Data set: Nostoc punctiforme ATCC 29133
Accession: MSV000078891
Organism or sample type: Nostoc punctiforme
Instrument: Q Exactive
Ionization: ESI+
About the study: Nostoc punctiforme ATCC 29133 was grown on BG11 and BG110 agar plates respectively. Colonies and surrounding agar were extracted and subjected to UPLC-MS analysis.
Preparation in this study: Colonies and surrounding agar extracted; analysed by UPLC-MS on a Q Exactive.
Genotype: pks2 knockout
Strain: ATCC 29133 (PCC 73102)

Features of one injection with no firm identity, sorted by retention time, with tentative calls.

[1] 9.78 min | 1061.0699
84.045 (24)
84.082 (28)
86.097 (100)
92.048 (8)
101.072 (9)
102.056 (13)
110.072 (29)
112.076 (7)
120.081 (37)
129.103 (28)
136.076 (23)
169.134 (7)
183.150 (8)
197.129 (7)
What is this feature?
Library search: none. Formula: undetermined. Fragments with one fitting formula: 136.076 C8H10NO+, 112.076 C6H10NO+, 102.056 C4H8NO2+, 101.072 C4H9N2O+, 86.097 C5H12N+, 84.082 C5H10N+, 84.045 C4H6NO+.

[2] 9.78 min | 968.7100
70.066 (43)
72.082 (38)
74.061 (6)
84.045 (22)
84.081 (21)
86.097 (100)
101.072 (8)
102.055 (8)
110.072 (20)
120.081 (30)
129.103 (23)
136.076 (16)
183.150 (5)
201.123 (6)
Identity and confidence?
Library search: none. Formula: undetermined. Fragments with one fitting formula: 110.072 C5H8N3+, 102.055 C4H8NO2+, 101.072 C4H9N2O+, 86.097 C5H12N+, 84.081 C5H10N+, 84.045 C4H6NO+, 74.061 C3H8NO+, 72.082 C4H10N+, 70.066 C4H8N+.

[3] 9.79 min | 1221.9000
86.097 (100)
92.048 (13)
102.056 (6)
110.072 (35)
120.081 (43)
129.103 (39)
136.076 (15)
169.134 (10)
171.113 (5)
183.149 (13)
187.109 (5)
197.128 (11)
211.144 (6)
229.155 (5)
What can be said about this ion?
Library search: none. Formula: undetermined. Fragments with one fitting formula: 169.134 C9H17N2O+, 136.076 C8H10NO+, 102.056 C4H8NO2+, 86.097 C5H12N+.
